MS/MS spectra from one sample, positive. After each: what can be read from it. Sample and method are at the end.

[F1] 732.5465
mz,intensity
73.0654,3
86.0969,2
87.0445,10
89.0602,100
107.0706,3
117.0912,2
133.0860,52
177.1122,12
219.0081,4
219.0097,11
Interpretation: Tentatively CCCCCCCCCCCCOCCOCCOCCOCCOCCOCCOCCOCCOCCOCCOCCOCCO or a related isomer (C36H74O13, [M+NH4]+). RT = 1973 s.
Peaks: 87.0445: C4H7O2+; 89.0602: C4H9O2+; 133.0860: C6H13O3+; 177.1122: C8H17O4+
Chance of each structure for C36H74O13 [M+NH4]+: CCCCCCCCCCCCOCCOCCOCCOCCOCCOCCOCCOCCOCCOCCOCCOCCO 52%; none of these 48%

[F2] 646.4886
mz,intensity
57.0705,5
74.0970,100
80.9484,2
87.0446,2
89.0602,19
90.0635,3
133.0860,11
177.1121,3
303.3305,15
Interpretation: Ranked ion formulas (unconfirmed): C35H68NO9+ (67% of fragment height). Assuming C35H68NO9+: main product ions: 74.0970 C4H12N+, 57.0705 C4H9+. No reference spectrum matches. RT = 1974 s

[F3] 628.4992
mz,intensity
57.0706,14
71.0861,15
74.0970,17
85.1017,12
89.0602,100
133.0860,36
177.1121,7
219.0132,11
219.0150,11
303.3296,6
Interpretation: Best ion formula, uncertain: C32H70NO10+. RT = 1975 s.
Peaks: 57.0706: C4H9+; 71.0861: C5H11+; 85.1017: C6H13+; 89.0602: C4H9O2+; 133.0860: C6H13O3+; 177.1121: C8H17O4+

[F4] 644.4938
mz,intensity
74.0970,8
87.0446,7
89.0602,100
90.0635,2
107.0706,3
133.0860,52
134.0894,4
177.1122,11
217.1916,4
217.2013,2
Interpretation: Tentatively CCCCCCCCCCCCOCCOCCOCCOCCOCCOCCOCCOCCOCCOCCO or a related isomer (C32H66O11, [M+NH4]+). Class: Organooxygen compounds. RT = 1980 s.
Peaks: 87.0446: C4H7O2+; 89.0602: C4H9O2+; 133.0860: C6H13O3+; 177.1122: C8H17O4+
Chance of each structure for C32H66O11 [M+NH4]+: CCCCCCCCCCCCOCCOCCOCCOCCOCCOCCOCCOCCOCCOCCO 38%; none of these 62%

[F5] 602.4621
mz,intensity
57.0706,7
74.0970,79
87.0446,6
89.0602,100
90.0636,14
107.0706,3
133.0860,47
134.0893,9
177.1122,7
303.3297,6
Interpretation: Ranked ion formulas (unconfirmed): C33H64NO8+ (72% of fragment height). Assuming C33H64NO8+: fragment formulas: 87.0446 C4H7O2+, 74.0970 C4H12N+, 57.0706 C4H9+. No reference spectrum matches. RT = 1981 s

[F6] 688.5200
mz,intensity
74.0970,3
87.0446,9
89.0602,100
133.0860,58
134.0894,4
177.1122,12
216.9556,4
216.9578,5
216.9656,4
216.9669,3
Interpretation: Ion C34H74NO12+, likely [M+NH4]+ of C34H70O12; structure open. RT = 1982 s.
Peaks: 87.0446: C4H7O2+; 89.0602: C4H9O2+; 133.0860: C6H13O3+; 177.1122: C8H17O4+
Chance of each structure for C34H70O12 [M+NH4]+: CCCCCCCCCCCCOCCOCCOCCOCCOCCOCCOCCOCCOCCOCCOCCO 36%; CCCCCCCCCCC(C)OCCOCCOCCOCCOCCOCCOCCOCCOCCOCCOCCO (in silico) 4%; none of these 60%

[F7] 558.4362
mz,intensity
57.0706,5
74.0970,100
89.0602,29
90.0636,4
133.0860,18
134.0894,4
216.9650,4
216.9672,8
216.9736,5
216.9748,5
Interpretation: Ranked ion formulas (unconfirmed): C31H60NO7+ (47% of fragment height). Assuming C31H60NO7+: peaks explained: 74.0970 C4H12N+, 57.0706 C4H9+. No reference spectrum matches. RT = 1984 s

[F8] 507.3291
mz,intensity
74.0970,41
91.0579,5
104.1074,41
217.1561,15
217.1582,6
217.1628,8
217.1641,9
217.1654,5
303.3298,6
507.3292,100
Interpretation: By mass alone: 104.1074 C5H14NO+, 74.0970 C4H12N+. Often a marker: 104.1074 (choline); isomers are possible. No confident formula. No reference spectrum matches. RT = 1986 s

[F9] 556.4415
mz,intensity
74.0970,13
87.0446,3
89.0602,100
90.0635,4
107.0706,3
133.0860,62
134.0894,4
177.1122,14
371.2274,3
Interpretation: Tentatively Octaethylene glycol monododecyl ether, CCCCCCCCCCCCOCCOCCOCCOCCOCCOCCOCCOCCO or a related isomer (C28H58O9, [M+NH4]+). RT = 1987 s.
Peaks: 89.0602: C4H9O2+; 133.0860: C6H13O3+; 177.1122: C8H17O4+
Chance of each structure for C28H58O9 [M+NH4]+: Octaethylene glycol monododecyl ether, CCCCCCCCCCCCOCCOCCOCCOCCOCCOCCOCCOCCO 42%; none of these 58%

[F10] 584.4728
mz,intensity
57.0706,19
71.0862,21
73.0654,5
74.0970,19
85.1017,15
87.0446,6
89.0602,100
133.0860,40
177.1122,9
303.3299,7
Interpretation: Tentatively CCCCCCCCCCCCCCOCCOCCOCCOCCOCCOCCOCCOCCO or a related isomer (C30H62O9, [M+NH4]+). RT = 1989 s.
Peaks: 57.0706: C4H9+; 71.0862: C5H11+; 73.0654: C4H9O+; 85.1017: C6H13+; 87.0446: C4H7O2+; 89.0602: C4H9O2+; 133.0860: C6H13O3+; 177.1122: C8H17O4+
Chance of each structure for C30H62O9 [M+NH4]+: CCCCCCCCCCCCCCOCCOCCOCCOCCOCCOCCOCCOCCO 36%; none of these 64%

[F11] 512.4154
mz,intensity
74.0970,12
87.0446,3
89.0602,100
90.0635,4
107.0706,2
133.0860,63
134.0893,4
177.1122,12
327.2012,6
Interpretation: Tentatively Dodecylheptaglycol, CCCCCCCCCCCCOCCOCCOCCOCCOCCOCCOCCO or a related isomer (C26H54O8, [M+NH4]+). Class: Organooxygen compounds. RT = 1992 s.
Peaks: 89.0602: C4H9O2+; 133.0860: C6H13O3+; 177.1122: C8H17O4+; 327.2012: C14H31O8+
Chance of each structure for C26H54O8 [M+NH4]+: Dodecylheptaglycol, CCCCCCCCCCCCOCCOCCOCCOCCOCCOCCOCCO 35%; none of these 65%

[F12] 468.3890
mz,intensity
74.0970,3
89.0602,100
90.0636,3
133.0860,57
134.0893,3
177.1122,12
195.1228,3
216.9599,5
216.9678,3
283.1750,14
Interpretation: Ion C24H54NO7+, likely [M+NH4]+ of C24H50O7; structure open. RT = 1995 s.
Peaks: 283.1750: C12H27O7+
Chance of each structure for C24H50O7 [M+NH4]+: Hexaethylene glycol monododecyl ether, CCCCCCCCCCCCOCCOCCOCCOCCOCCOCCO 38%; CCCCCCCCCCC(C)OCCOCCOCCOCCOCCOCCO (in silico) 5%; none of these 57%

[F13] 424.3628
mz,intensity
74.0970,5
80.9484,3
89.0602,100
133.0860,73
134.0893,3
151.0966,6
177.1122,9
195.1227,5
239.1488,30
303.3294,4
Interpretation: Likely Laureth-5, CCCCCCCCCCCCOCCOCCOCCOCCOCCO or a close isomer (C22H46O6, [M+NH4]+). RT = 2002 s.
Peaks: 151.0966: C6H15O4+; 195.1227: C8H19O5+; 239.1488: C10H23O6+
Chance of each structure for C22H46O6 [M+NH4]+: Laureth-5, CCCCCCCCCCCCOCCOCCOCCOCCOCCO 49%; CCCCCCCCCCC(C)OCCOCCOCCOCCOCCO 17%; CCCCCCCCCC(CC)OCCOCCOCCOCCOCCO 9%; CCCCCCCC(CCCC)OCCOCCOCCOCCOCCO 4%; none of these 21%

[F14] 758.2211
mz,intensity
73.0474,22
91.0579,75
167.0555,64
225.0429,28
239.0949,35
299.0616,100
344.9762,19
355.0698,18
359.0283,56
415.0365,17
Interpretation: Reads as siloxane background ion. RT = 2004 s

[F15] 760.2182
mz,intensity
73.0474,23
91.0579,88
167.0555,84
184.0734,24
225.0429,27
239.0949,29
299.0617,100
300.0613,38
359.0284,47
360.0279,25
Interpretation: Reads as siloxane background ion. RT = 2007 s

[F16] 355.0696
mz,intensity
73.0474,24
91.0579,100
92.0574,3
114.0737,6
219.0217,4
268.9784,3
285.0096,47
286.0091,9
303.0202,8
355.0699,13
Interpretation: Reads as siloxane background ion. RT = 2007 s

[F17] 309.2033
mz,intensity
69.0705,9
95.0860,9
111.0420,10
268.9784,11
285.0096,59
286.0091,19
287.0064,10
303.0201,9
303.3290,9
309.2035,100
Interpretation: Ion C16H30NaO4+, likely [M+Na]+ of C16H30O4; structure open. RT = 2009 s

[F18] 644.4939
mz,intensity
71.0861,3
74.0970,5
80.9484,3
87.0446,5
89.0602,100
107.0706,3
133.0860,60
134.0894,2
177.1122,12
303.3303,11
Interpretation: Tentatively CCCCCCCCCCCCOCCOCCOCCOCCOCCOCCOCCOCCOCCOCCO or a related isomer (C32H66O11, [M+NH4]+). Class: Organooxygen compounds. RT = 2011 s.
Peaks: 87.0446: C4H7O2+; 89.0602: C4H9O2+; 133.0860: C6H13O3+; 177.1122: C8H17O4+
Chance of each structure for C32H66O11 [M+NH4]+: CCCCCCCCCCCCOCCOCCOCCOCCOCCOCCOCCOCCOCCOCCO 37%; none of these 63%

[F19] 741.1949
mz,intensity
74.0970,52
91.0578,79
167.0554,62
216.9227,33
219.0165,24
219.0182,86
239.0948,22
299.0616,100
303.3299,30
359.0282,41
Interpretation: By mass alone: 74.0970 C4H12N+. No confident formula. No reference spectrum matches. RT = 2012 s

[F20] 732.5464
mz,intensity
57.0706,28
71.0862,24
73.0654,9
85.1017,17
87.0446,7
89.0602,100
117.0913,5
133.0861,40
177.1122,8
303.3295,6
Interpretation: Ion C36H78NO13+, likely [M+NH4]+ of C36H74O13; structure open. RT = 2021 s.
Peaks: 57.0706: C4H9+; 71.0862: C5H11+; 73.0654: C4H9O+; 85.1017: C6H13+; 87.0446: C4H7O2+; 89.0602: C4H9O2+; 117.0913: C6H13O2+; 133.0861: C6H13O3+; 177.1122: C8H17O4+
Chance of each structure for C36H74O13 [M+NH4]+: CCCCCCCCCCCCOCCOCCOCCOCCOCCOCCOCCOCCOCCOCCOCCOCCO 30%; none of these 70%

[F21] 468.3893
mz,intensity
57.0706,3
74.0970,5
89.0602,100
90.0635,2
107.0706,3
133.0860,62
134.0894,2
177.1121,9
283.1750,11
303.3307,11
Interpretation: Ion C24H54NO7+, likely [M+NH4]+ of C24H50O7; structure open. RT = 2027 s.
Peaks: 283.1750: C12H27O7+
Chance of each structure for C24H50O7 [M+NH4]+: Hexaethylene glycol monododecyl ether, CCCCCCCCCCCCOCCOCCOCCOCCOCCOCCO 15%; CCCCCCCCCCC(C)OCCOCCOCCOCCOCCOCCO (in silico) 5%; CCCCCCCC(CCCC)OCCOCCOCCOCCOCCOCCO 4%; none of these 76%

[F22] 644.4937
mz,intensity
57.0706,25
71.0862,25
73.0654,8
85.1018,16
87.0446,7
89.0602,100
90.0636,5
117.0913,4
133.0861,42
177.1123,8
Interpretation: Tentatively CCCCCCCCCCCCOCCOCCOCCOCCOCCOCCOCCOCCOCCOCCO or a related isomer (C32H66O11, [M+NH4]+). Class: Organooxygen compounds. RT = 2032 s.
Peaks: 57.0706: C4H9+; 71.0862: C5H11+; 73.0654: C4H9O+; 85.1018: C6H13+; 87.0446: C4H7O2+; 89.0602: C4H9O2+; 117.0913: C6H13O2+; 133.0861: C6H13O3+; 177.1123: C8H17O4+
Chance of each structure for C32H66O11 [M+NH4]+: CCCCCCCCCCCCOCCOCCOCCOCCOCCOCCOCCOCCOCCOCCO 33%; none of these 67%

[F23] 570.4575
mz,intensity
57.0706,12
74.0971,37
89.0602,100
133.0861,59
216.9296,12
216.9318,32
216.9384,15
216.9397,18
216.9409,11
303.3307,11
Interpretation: Best ion formula, uncertain: C29H64NO9+. RT = 2042 s.
Peaks: 57.0706: C4H9+; 89.0602: C4H9O2+; 133.0861: C6H13O3+

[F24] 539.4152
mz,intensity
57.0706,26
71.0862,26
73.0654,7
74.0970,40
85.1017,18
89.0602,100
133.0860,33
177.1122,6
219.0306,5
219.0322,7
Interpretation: Tentatively Octaethylene glycol monododecyl ether, CCCCCCCCCCCCOCCOCCOCCOCCOCCOCCOCCOCCO or a related isomer (C28H58O9, [M+H]+). RT = 2045 s.
Peaks: 57.0706: C4H9+; 71.0862: C5H11+; 73.0654: C4H9O+; 85.1017: C6H13+; 89.0602: C4H9O2+; 133.0860: C6H13O3+; 177.1122: C8H17O4+
Chance of each structure for C28H58O9 [M+H]+: Octaethylene glycol monododecyl ether, CCCCCCCCCCCCOCCOCCOCCOCCOCCOCCOCCOCCO 70%; none of these 30%

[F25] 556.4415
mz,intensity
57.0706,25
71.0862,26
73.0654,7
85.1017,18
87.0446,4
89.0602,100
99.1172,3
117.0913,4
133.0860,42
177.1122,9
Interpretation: Likely Octaethylene glycol monododecyl ether, CCCCCCCCCCCCOCCOCCOCCOCCOCCOCCOCCOCCO or a close isomer (C28H58O9, [M+NH4]+). RT = 2049 s.
Peaks: 57.0706: C4H9+; 71.0862: C5H11+; 73.0654: C4H9O+; 85.1017: C6H13+; 87.0446: C4H7O2+; 89.0602: C4H9O2+; 133.0860: C6H13O3+; 177.1122: C8H17O4+
Chance of each structure for C28H58O9 [M+NH4]+: Octaethylene glycol monododecyl ether, CCCCCCCCCCCCOCCOCCOCCOCCOCCOCCOCCOCCO 74%; none of these 26%

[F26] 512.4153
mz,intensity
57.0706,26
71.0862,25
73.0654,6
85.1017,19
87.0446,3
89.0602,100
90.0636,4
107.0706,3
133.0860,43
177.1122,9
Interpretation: Tentatively Dodecylheptaglycol, CCCCCCCCCCCCOCCOCCOCCOCCOCCOCCOCCO or a related isomer (C26H54O8, [M+NH4]+). RT = 2049 s.
Peaks: 57.0706: C4H9+; 71.0862: C5H11+; 73.0654: C4H9O+; 85.1017: C6H13+; 89.0602: C4H9O2+; 133.0860: C6H13O3+; 177.1122: C8H17O4+
Chance of each structure for C26H54O8 [M+NH4]+: Dodecylheptaglycol, CCCCCCCCCCCCOCCOCCOCCOCCOCCOCCOCCO 54%; none of these 46%

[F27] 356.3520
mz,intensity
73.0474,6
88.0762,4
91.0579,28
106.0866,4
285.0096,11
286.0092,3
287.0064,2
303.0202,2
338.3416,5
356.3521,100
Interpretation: Best ion formula, uncertain: C22H46NO2+. RT = 2050 s

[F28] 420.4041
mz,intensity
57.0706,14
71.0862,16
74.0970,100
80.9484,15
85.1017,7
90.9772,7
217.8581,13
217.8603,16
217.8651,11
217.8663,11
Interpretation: By mass alone: 85.1017 C6H13+, 74.0970 C4H12N+, 71.0862 C5H11+, 57.0706 C4H9+. No confident formula. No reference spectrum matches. RT = 2056 s

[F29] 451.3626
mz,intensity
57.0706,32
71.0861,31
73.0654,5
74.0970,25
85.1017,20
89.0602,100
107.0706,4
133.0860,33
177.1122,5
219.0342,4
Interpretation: Tentatively Hexaethylene glycol monododecyl ether, CCCCCCCCCCCCOCCOCCOCCOCCOCCOCCO or a related isomer (C24H50O7, [M+H]+). Class: Organooxygen compounds. RT = 2057 s.
Peaks: 57.0706: C4H9+; 71.0861: C5H11+; 73.0654: C4H9O+; 85.1017: C6H13+; 107.0706: C4H11O3+
Chance of each structure for C24H50O7 [M+H]+: Hexaethylene glycol monododecyl ether, CCCCCCCCCCCCOCCOCCOCCOCCOCCOCCO 55%; none of these 45%

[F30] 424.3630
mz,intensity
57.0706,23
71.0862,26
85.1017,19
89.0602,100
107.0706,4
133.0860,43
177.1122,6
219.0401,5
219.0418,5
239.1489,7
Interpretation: Tentatively Laureth-5, CCCCCCCCCCCCOCCOCCOCCOCCOCCO or a related isomer (C22H46O6, [M+NH4]+). Class: Organooxygen compounds. RT = 2061 s.
Peaks: 57.0706: C4H9+; 71.0862: C5H11+; 85.1017: C6H13+; 239.1489: C10H23O6+
Chance of each structure for C22H46O6 [M+NH4]+: Laureth-5, CCCCCCCCCCCCOCCOCCOCCOCCOCCO 69%; CCCCCC(C)CCCCCOCCOCCOCCOCCOCCO 7%; CCCCCCCCC(C)CCOCCOCCOCCOCCOCCO 6%; CCCCCCC(C)CCCCOCCOCCOCCOCCOCCO 3%; none of these 15%

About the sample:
Source: Vipera
Mass spectrometer: Q Exactive HF
Preparation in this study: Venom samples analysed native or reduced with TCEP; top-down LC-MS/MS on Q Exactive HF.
Material: venom
Treatment: reduced with TCEP
Data set: Top-down venomics of 12 turkish viper species
Tags: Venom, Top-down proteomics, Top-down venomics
